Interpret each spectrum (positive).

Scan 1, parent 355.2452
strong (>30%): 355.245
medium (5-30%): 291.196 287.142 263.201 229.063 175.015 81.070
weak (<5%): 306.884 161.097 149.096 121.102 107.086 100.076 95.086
Ion formula C18H36NaO5+; adduct and structure open. Another ion of the same compound would help confirm this. Eluted at 651 s.

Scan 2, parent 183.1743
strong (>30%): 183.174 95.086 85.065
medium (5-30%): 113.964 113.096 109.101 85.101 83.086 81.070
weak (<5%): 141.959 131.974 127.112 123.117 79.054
C12H23O+; most likely C12H22O as [M+H]+. No structure assigned. Confidence 0.87. Eluted at 648 s.
Possible structures for C12H22O [M+H]+ (probability): 2-methylundec-2-en-4-one, CCCCCCCC(=O)C=C(C)C 0.18; 3-methylundec-2-en-4-one, CC=C(C)C(=O)CCCCCCC 0.04; none of these 0.78
Peak assignments: 183.174: C12H23O+ (precursor); 127.112: C8H15O+ (loss of C4H8); 123.117: C9H15+ (loss of C3H8O); 113.096: C7H13O+ (loss of C5H10); 109.101: C8H13+ (loss of C4H10O); 95.086: C7H11+ (loss of C5H12O); 85.101: C6H13+ (loss of C6H10O); 85.065: C5H9O+ (loss of C7H14); 83.086: C6H11+; 81.070: C6H9+; 79.054: C6H7+

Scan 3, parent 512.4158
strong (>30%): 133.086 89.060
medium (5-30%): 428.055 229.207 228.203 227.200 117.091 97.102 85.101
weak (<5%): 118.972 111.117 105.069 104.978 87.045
Tentatively Dodecylheptaglycol, CCCCCCCCCCCCOCCOCCOCCOCCOCCOCCOCCO or a related isomer (C26H54O8, [M+NH4]+). Likely class: Organooxygen compounds. Confidence 0.52. Eluted at 654 s.
Possible structures for C26H54O8 [M+NH4]+ (probability): Dodecylheptaglycol, CCCCCCCCCCCCOCCOCCOCCOCCOCCOCCOCCO 0.52; none of these 0.48
Peak assignments: 227.200: C14H27O2+; 133.086: C6H13O3+; 117.091: C6H13O2+; 111.117: C8H15+; 105.069: C8H9+; 97.102: C7H13+; 89.060: C4H9O2+; 87.045: C4H7O2+; 85.101: C6H13+

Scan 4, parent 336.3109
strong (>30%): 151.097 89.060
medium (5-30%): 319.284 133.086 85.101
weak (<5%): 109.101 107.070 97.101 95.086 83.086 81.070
Likely Triethylene Glycol Monododecyl Ether, CCCCCCCCCCCCOCCOCCOCCO or a close isomer (C18H38O4, [M+NH4]+). Likely class: Organooxygen compounds. Confidence 0.72. Eluted at 657 s.
Possible structures for C18H38O4 [M+NH4]+ (probability): Triethylene Glycol Monododecyl Ether, CCCCCCCCCCCCOCCOCCOCCO 0.72; 2-[2-[2-(10-methylundecoxy)ethoxy]ethoxy]ethanol, CC(C)CCCCCCCCCOCCOCCOCCO 0.06; 2-[2-[2-(3-methylundecoxy)ethoxy]ethoxy]ethanol, CCCCCCCCC(C)CCOCCOCCOCCO 0.05; 2-[2-[2-(9-methylundecoxy)ethoxy]ethoxy]ethanol, CCC(C)CCCCCCCCOCCOCCOCCO 0.04; 2-[2-[2-(5-methylundecoxy)ethoxy]ethoxy]ethanol, CCCCCCC(C)CCCCOCCOCCOCCO 0.03; none of these 0.10
Peak assignments: 319.284: C18H39O4+ (loss of NH3); 151.097: C6H15O4+; 107.070: C4H11O3+; 85.101: C6H13+

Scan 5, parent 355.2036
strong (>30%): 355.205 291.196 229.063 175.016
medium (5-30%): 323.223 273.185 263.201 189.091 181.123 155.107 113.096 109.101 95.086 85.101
Ion formula C19H32O4P+; adduct and structure open. This scan alone may not settle the call. Eluted at 648 s.

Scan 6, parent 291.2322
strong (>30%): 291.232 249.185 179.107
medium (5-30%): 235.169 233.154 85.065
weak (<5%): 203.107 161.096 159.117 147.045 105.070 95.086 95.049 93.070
C19H31O2+; most likely C19H30O2 as [M+H]+. No structure assigned. Confidence 0.73. Eluted at 656 s.
Peak assignments: 291.232: C19H31O2+ (precursor); 249.185: C16H25O2+ (loss of C3H6); 235.169: C15H23O2+ (loss of C4H8); 233.154: C15H21O2+ (loss of C4H10); 179.107: C11H15O2+; 161.096: C11H13O+; 85.065: C5H9O+

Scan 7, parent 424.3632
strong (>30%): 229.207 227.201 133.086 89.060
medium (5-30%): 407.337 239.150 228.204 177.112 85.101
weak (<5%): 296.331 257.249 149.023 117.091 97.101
Tentatively Laureth-5, CCCCCCCCCCCCOCCOCCOCCOCCOCCO or a related isomer (C22H46O6, [M+NH4]+). Likely class: Organooxygen compounds. This scan alone may not settle the call. Confidence 0.66. Eluted at 657 s.
Peak assignments: 407.337: C22H47O6+ (loss of NH3); 296.331: C20H42N+; 239.150: C10H23O6+; 227.201: C14H27O2+; 85.101: C6H13+

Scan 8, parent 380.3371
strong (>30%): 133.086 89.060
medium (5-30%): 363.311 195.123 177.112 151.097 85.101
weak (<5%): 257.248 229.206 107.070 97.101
Likely 3,6,9,12-Tetraoxatetracosan-1-ol, CCCCCCCCCCCCOCCOCCOCCOCCO or a close isomer (C20H42O5, [M+NH4]+). Likely class: Organooxygen compounds. Confidence 0.83. Eluted at 656 s.
Possible structures for C20H42O5 [M+NH4]+ (probability): 3,6,9,12-Tetraoxatetracosan-1-ol, CCCCCCCCCCCCOCCOCCOCCOCCO 0.83; 2-[2-[2-[2-(3-methylundecoxy)ethoxy]ethoxy]ethoxy]ethanol, CCCCCCCCC(C)CCOCCOCCOCCOCCO 0.06; none of these 0.11
Peak assignments: 363.311: C20H43O5+ (loss of NH3); 195.123: C8H19O5+; 151.097: C6H15O4+; 107.070: C4H11O3+; 85.101: C6H13+

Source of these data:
Source given for the study: environmental samples
Acquired on: Q Exactive
Run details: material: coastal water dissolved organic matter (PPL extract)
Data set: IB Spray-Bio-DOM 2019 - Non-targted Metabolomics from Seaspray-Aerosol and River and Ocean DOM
